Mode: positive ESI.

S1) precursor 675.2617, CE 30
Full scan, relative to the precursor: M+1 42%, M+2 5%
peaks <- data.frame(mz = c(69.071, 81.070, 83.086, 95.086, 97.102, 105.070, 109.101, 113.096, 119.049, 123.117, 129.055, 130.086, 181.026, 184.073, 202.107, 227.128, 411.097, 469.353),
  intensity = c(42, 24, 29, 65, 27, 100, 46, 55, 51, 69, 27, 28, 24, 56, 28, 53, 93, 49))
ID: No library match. No formula scored well. Low-mass fragments fit 130.086 C6H12NO2+, 129.055 C6H9O3+, 113.096 C7H13O+, 109.101 C8H13+, 105.070 C8H9+, 97.102 C7H13+, 95.086 C7H11+, 83.086 C6H11+, 81.070 C6H9+, 69.071 C5H9+. RT 14.2 min.

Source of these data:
Source: Cricetulus griseus
Mass spectrometer: Thermo Q Exactive Orbitrap
Sample metadata: extract: acidified chloroform/methanol (1:2); material: Golgi membrane from CHO cells; Golgi membrane sample; chromatography: Reversed phase; ACQUITY BEH C8 column (2.1 × 100 mm, 1.7 µm)
Title: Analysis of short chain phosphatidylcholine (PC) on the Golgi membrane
